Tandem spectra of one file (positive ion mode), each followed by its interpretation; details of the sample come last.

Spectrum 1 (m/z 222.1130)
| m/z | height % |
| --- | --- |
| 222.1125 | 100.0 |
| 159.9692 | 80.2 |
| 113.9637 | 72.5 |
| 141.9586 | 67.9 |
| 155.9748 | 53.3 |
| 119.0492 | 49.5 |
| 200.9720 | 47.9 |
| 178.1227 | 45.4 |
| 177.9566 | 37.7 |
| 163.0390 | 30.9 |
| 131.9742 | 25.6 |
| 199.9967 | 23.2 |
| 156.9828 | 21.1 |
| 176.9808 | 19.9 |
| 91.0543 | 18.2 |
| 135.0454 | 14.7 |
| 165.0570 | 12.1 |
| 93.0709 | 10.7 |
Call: Best ion formula, uncertain: C12H16NO3+. A better scan would help confirm this. Much of the strong signal is not assigned to this ion. Retention time: 210 s.

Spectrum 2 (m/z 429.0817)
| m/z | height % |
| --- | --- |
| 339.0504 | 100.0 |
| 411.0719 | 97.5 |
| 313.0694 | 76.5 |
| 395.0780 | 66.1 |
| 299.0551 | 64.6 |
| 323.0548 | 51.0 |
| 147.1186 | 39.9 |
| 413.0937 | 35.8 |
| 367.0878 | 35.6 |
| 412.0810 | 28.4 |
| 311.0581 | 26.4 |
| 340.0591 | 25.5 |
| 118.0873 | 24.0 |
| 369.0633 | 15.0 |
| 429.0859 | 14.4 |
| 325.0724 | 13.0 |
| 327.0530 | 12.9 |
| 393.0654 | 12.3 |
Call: Neutral losses: H2O to 411.0719. Candidate ion formulas, none certain: C19H17ClF3N2O4+ 0.27. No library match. Retention time: 212 s.

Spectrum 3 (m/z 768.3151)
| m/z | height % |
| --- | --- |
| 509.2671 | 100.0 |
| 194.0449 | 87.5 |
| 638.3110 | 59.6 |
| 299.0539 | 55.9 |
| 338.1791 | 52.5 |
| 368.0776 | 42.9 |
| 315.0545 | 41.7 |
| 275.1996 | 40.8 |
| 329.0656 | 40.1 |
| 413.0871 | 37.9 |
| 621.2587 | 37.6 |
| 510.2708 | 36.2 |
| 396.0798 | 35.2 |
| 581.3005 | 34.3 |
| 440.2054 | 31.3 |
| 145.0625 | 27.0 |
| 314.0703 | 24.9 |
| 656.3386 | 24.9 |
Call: No confident formula. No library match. Retention time: 214 s.

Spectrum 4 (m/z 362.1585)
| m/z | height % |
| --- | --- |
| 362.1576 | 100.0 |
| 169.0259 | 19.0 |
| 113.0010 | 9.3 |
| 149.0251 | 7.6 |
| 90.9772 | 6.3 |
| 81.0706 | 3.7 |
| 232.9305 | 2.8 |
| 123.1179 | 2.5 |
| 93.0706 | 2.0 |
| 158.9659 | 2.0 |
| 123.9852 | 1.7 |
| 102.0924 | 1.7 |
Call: By mass alone: 93.0706 C7H9+, 81.0706 C6H9+. No confident formula. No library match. Retention time: 209 s.

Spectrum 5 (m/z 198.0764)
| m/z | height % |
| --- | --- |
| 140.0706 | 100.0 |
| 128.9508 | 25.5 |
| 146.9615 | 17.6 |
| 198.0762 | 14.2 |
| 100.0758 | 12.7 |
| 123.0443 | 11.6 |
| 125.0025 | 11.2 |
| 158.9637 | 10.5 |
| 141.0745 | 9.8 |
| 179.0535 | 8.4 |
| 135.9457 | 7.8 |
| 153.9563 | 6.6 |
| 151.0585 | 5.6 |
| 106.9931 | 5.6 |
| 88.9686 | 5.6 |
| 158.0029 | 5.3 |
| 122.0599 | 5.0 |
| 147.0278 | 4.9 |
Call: Best ion formula, uncertain: C9H12NO4+. This spectrum alone may not be enough to confirm it. Retention time: 205 s.
Peak assignments: 100.0758 C5H10NO+ | 122.0599 C7H8NO+ | 123.0443 C7H7O2+ | 140.0706 C7H10NO2+ | 198.0762 precursor
Structure candidates for C9H11NO4 [M+H]+, most likely first: 2-hydroxy-N-(2-hydroxy-4-methoxyphenyl)acetamide, COc1ccc(NC(=O)CO)c(O)c1 0.12 | none of these 0.88

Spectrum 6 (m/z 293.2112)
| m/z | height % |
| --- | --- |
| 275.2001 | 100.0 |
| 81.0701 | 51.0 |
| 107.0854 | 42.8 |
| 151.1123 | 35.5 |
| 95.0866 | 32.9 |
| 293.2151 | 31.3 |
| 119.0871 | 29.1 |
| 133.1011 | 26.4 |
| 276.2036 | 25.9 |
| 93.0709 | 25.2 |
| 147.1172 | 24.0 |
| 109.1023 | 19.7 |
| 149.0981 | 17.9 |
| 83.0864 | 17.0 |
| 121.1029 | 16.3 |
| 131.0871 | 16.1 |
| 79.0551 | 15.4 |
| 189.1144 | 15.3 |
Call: Composition C18H29O3+; not identified further. A better scan would help confirm this. Retention time: 213 s.
Peak assignments: 79.0551 C6H7+ | 81.0701 C6H9+ | 83.0864 C6H11+ | 93.0709 C7H9+ | 95.0866 C7H11+ | 107.0854 C8H11+ | 133.1011 C10H13+ | 147.1172 C11H15+ | 151.1123 C10H15O+ | 275.2001 C18H27O2+

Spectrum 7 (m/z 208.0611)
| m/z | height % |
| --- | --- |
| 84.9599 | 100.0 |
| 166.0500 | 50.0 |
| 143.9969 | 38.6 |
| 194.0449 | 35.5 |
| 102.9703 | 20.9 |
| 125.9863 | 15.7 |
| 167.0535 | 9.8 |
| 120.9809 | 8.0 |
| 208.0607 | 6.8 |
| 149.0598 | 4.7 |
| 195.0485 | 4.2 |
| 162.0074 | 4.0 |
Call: Probably not a sample metabolite as such: calcium adduct ion, CaC4H14N3O4+. Retention time: 210 s.

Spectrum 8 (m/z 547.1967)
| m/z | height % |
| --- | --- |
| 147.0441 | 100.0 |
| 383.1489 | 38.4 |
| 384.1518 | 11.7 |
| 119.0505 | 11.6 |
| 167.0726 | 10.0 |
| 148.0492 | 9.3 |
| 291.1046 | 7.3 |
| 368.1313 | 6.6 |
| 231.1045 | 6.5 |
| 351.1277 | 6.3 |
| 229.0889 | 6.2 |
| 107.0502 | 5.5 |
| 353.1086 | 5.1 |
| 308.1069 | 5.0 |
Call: Best ion formula, uncertain: C31H31O9+. A better scan would help confirm this. Retention time: 214 s.
Peak assignments: 147.0441 C9H7O2+ | 383.1489 C22H23O6+

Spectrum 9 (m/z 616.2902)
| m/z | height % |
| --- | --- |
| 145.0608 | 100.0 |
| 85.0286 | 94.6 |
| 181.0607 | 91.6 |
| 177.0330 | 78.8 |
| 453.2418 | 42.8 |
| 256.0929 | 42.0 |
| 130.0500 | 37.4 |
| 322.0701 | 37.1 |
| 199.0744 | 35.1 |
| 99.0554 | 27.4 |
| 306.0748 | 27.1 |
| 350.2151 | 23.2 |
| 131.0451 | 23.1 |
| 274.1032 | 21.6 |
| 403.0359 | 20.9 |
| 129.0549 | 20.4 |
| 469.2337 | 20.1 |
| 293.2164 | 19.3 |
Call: By mass alone: 145.0608 C5H9N2O3+, 130.0500 C5H8NO3+, 129.0549 C6H9O3+, 99.0554 C4H7N2O+, 85.0286 C4H5O2+. No confident formula. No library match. Retention time: 216 s.

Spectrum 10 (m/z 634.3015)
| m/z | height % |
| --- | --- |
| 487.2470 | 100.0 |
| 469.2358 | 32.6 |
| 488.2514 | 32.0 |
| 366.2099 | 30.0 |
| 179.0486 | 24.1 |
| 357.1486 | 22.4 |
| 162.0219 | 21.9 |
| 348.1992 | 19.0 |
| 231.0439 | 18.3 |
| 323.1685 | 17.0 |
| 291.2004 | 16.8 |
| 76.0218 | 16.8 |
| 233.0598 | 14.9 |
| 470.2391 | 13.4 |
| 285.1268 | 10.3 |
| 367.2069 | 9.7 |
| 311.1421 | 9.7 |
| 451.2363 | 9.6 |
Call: C28H48N3O11S+; most likely C28H47N3O11S as [M+H]+. No structure assigned. Retention time: 208 s.
Peak assignments: 76.0218 C2H6NS+ | 162.0219 C5H8NO3S+ | 291.2004 C15H31O3S+ | 348.1992 C20H30NO2S+ | 366.2099 C20H32NO3S+ | 451.2363 C21H39O8S+ | 487.2470 C23H39N2O7S+
Structure candidates for C28H47N3O11S [M+H]+, most likely first: CCCCCC(O)C=CC1C(SCC(NC(=O)CCC(N)C(=O)O)C(=O)NCC(=O)O)CC(O)C1CC(O)CCC(=O)O (in silico) 0.15 | none of these 0.85

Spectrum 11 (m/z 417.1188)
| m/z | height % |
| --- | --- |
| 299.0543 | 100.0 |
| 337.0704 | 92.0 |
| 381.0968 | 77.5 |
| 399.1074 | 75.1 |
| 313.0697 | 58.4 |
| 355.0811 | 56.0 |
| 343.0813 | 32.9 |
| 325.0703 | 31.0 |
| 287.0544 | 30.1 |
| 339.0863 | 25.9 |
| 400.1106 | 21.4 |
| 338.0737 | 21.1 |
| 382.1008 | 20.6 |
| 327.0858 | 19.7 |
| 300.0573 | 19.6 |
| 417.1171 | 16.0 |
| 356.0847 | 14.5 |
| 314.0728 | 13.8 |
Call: [M+H]+ of C21H20O9; a weak lead is CC1OC(c2c(O)cc(O)c3c(=O)cc(-c4ccc(O)c(O)c4)oc23)CC(O)C1O or something close to it. Class: Flavonoids. Retention time: 203 s.
Peak assignments: 287.0544 C15H11O6+ | 299.0543 C16H11O6+ | 313.0697 C17H13O6+ | 325.0703 C18H13O6+ | 327.0858 C18H15O6+ | 337.0704 C19H13O6+ | 339.0863 C19H15O6+ | 343.0813 C18H15O7+ | 355.0811 C19H15O7+ | 381.0968 C21H17O7+ | 399.1074 C21H19O8+ | 417.1171 precursor
Structure candidates for C21H20O9 [M+H]+, most likely first: CC1OC(c2c(O)cc(O)c3c(=O)cc(-c4ccc(O)c(O)c4)oc23)CC(O)C1O 0.13 | CC1OC(c2c(O)cc3oc(-c4ccc(O)c(O)c4)cc(=O)c3c2O)CC(O)C1O 0.04 | none of these 0.83

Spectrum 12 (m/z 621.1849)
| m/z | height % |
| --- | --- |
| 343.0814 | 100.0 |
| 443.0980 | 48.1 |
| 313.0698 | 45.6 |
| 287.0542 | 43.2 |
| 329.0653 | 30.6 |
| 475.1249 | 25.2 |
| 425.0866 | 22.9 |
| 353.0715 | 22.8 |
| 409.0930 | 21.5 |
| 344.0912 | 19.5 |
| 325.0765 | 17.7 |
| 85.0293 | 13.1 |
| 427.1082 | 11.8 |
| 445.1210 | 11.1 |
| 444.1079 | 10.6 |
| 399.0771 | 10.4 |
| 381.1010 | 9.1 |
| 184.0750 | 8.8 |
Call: Neutral losses: C6H10O4 to 475.1249. By mass alone: 85.0293 C4H5O2+. No confident formula. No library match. Retention time: 203 s.

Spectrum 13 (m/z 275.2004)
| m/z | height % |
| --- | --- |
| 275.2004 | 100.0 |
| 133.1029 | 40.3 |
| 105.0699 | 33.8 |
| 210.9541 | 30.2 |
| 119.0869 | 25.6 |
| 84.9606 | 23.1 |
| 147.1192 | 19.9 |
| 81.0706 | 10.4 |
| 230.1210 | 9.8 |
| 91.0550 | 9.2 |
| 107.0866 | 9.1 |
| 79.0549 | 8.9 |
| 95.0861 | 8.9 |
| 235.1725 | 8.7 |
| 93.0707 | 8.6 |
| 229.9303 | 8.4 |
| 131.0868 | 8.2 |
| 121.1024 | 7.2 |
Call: Composition C18H27O2+; not identified further. Retention time: 215 s.

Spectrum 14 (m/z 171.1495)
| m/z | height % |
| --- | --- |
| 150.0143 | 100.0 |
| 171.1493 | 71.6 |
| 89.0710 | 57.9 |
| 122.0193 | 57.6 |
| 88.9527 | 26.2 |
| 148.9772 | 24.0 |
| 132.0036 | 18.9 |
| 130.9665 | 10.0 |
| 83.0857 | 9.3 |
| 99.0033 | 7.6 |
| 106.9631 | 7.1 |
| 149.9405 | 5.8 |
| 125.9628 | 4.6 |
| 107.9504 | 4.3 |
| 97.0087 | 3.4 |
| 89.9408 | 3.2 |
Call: Best ion formula, uncertain: C9H19N2O+. This spectrum alone may not be enough to confirm it. Much of the strong signal is not assigned to this ion. Retention time: 211 s.

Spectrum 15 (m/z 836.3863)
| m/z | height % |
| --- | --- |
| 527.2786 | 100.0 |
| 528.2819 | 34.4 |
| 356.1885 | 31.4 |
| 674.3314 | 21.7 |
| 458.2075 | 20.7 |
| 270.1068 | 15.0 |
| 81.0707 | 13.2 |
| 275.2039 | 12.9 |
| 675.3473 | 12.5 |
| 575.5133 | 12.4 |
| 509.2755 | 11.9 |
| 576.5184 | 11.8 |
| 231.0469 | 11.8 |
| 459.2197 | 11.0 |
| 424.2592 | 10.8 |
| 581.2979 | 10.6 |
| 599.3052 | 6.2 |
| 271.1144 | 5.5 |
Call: Neutral losses: C6H10O5 to 674.3314. By mass alone: 81.0707 C6H9+. No confident formula. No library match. Retention time: 206 s.

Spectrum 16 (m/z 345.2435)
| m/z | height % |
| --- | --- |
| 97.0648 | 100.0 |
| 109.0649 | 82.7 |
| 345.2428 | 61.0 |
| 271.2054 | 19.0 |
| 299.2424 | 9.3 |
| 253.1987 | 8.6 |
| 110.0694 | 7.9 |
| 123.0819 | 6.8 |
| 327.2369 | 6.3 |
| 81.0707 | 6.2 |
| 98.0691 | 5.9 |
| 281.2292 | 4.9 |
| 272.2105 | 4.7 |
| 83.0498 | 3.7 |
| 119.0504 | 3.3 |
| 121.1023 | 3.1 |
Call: C22H33O3+; most likely C22H32O3 as [M+H]+. No structure assigned. A better scan would help confirm this. Retention time: 211 s.
Peak assignments: 81.0707 C6H9+ | 97.0648 C6H9O+ | 109.0649 C7H9O+ | 271.2054 C19H27O+ | 345.2428 precursor
Structure candidates for C22H32O3 [M+H]+, most likely first: 3-oxo-23,24-bisnor-4-cholenoate, CC(C(=O)O)C1CCC2C3CCC4=CC(=O)CCC4(C)C3CCC12C 0.23 | Testosterone propionate, CCC(=O)OC1CCC2C3CC=C4CC(=O)CCC4(C)C3CCC12C 0.08 | CC(O)(C=O)C1CCC2C3CCC4=CC(=O)CCC4(C)C3CCC21C 0.04 | none of these 0.65

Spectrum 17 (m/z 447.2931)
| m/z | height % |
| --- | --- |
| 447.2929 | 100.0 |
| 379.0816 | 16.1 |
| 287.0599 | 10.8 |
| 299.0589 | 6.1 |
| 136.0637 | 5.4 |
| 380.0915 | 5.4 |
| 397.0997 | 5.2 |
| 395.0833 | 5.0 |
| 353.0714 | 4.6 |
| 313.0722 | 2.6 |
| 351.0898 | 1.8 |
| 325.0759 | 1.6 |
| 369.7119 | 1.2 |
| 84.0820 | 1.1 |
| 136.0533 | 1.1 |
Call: Composition C21H44NaO8+; not identified further. This ion alone may not settle the call. Retention time: 212 s.

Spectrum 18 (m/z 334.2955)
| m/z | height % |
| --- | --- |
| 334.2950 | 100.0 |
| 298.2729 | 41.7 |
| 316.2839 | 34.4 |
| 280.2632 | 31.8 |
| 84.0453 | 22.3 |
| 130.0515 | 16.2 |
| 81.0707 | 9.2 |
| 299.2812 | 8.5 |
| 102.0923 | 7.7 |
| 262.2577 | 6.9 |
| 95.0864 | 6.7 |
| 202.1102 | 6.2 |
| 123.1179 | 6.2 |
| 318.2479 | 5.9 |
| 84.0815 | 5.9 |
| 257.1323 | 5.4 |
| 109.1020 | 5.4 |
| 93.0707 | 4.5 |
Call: Composition C18H40NO4+; not identified further. A better scan would help confirm this. Retention time: 217 s.
Peak assignments: 81.0707 C6H9+ | 84.0453 C4H6NO+ | 84.0815 C5H10N+ | 93.0707 C7H9+ | 95.0864 C7H11+ | 102.0923 C5H12NO+ | 109.1020 C8H13+ | 280.2632 C18H34NO+ | 298.2729 C18H36NO2+ | 316.2839 C18H38NO3+ | 334.2950 precursor

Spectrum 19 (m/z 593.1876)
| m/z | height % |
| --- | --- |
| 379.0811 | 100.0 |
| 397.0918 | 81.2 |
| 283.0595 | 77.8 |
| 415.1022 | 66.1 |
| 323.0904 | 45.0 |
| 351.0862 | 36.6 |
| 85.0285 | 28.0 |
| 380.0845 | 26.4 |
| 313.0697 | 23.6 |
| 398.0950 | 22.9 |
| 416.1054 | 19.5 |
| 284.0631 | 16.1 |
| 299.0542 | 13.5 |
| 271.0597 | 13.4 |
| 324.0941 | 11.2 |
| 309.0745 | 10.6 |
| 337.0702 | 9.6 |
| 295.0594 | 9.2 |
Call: C28H33O14+; most likely C28H32O14 as [M+H]+. No structure assigned. Retention time: 203 s.
Peak assignments: 85.0285 C4H5O2+ | 271.0597 C15H11O5+ | 283.0595 C16H11O5+ | 295.0594 C17H11O5+ | 299.0542 C16H11O6+ | 309.0745 C18H13O5+ | 313.0697 C17H13O6+ | 323.0904 C19H15O5+ | 337.0702 C19H13O6+ | 351.0862 C20H15O6+ | 397.0918 C21H17O8+ | 415.1022 C21H19O9+

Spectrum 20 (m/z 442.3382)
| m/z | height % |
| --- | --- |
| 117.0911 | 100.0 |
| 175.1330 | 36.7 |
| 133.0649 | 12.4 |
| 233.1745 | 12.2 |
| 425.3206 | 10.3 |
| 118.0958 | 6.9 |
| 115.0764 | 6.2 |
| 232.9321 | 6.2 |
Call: [M+NH4]+ of C21H44O8, probably PPG (7), CC(O)COC(C)COC(C)COC(C)COC(C)COC(C)COC(C)CO. Class: Organooxygen compounds. Retention time: 211 s.
Peak assignments: 115.0764 C6H11O2+ | 117.0911 C6H13O2+ | 133.0649 C9H9O+ | 175.1330 C9H19O3+ | 233.1745 C12H25O4+
Structure candidates for C21H44O8 [M+NH4]+, most likely first: PPG (7), CC(O)COC(C)COC(C)COC(C)COC(C)COC(C)COC(C)CO 0.73 | CC(O)COCC(C)OCC(C)OCC(C)OCC(C)OCC(C)OCC(C)O 0.04 | none of these 0.23

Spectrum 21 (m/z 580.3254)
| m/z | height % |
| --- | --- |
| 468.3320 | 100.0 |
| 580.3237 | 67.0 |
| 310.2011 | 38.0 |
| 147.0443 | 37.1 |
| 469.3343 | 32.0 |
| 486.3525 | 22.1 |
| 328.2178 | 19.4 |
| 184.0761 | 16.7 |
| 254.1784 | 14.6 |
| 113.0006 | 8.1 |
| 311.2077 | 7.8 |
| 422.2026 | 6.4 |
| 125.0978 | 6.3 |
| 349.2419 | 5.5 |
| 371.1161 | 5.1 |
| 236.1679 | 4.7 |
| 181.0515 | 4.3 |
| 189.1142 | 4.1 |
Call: Candidate ion formulas, none certain: C27H51NO10P+ 0.46. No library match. Retention time: 216 s.

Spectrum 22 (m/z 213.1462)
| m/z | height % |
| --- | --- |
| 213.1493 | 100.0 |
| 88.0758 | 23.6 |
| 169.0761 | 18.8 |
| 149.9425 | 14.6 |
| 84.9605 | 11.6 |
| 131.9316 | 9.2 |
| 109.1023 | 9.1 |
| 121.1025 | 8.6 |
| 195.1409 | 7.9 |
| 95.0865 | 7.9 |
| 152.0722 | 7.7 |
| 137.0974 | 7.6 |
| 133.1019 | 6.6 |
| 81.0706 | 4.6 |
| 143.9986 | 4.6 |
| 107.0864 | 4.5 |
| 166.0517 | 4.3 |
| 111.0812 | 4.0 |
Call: No confident formula. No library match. Retention time: 205 s.

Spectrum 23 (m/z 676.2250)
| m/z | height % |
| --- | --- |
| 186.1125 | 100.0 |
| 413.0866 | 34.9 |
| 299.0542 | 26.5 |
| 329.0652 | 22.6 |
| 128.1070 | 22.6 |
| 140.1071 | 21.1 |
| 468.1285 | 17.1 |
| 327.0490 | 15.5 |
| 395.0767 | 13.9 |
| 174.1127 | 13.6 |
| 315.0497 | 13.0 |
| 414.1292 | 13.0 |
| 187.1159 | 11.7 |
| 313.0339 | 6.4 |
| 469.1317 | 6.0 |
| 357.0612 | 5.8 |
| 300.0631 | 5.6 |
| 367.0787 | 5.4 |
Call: Best ion formula, uncertain: C32H38NO15+. Retention time: 206 s.
Peak assignments: 128.1070 C7H14NO+ | 140.1071 C8H14NO+ | 174.1127 C8H16NO3+ | 186.1125 C9H16NO3+ | 299.0542 C16H11O6+ | 313.0339 C16H9O7+ | 315.0497 C16H11O7+ | 327.0490 C17H11O7+ | 329.0652 C17H13O7+ | 357.0612 C18H13O8+ | 395.0767 C21H15O8+ | 413.0866 C21H17O9+ | 414.1292 C22H22O8+• | 468.1285 C24H22NO9+

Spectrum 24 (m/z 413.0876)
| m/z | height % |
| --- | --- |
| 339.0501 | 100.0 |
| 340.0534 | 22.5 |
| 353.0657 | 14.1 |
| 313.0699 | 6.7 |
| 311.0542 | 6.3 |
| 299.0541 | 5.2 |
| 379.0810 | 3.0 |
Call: Best ion formula, uncertain: C21H17O9+. Possibly formed in the source. Retention time: 203 s.
Peak assignments: 299.0541 C16H11O6+ | 311.0542 C17H11O6+ | 313.0699 C17H13O6+ | 339.0501 C18H11O7+ | 353.0657 C19H13O7+

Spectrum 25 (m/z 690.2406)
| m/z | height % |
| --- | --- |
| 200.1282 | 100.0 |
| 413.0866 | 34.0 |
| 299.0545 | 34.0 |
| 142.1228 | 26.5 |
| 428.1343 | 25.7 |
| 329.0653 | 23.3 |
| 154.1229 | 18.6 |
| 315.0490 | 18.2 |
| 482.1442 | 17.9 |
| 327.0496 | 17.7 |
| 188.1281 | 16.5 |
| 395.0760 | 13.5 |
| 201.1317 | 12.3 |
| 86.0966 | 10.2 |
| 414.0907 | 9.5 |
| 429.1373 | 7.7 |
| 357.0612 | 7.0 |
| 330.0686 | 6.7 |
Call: Candidate ion formulas, none certain: C33H40NO15+ 0.54. Under C33H40NO15+: fragment formulas: 482.1442 C25H24NO9+, 428.1343 C22H22NO8+, 413.0866 C21H17O9+, 395.0760 C21H15O8+, 357.0612 C18H13O8+, 329.0653 C17H13O7+, 327.0496 C17H11O7+, 315.0490 C16H11O7+, 299.0545 C16H11O6+, 200.1282 C10H18NO3+, 188.1281 C9H18NO3+, 154.1229 C9H16NO+. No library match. Retention time: 215 s.

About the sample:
Sample origin: Zea mays
Instrument: Q-Exactive
Preparation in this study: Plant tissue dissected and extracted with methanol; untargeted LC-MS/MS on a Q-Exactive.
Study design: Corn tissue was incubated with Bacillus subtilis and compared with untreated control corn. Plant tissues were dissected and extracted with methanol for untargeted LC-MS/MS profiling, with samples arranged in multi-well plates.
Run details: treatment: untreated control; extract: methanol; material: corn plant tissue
Data set: Corn-Bacillus Interaction V
Keywords: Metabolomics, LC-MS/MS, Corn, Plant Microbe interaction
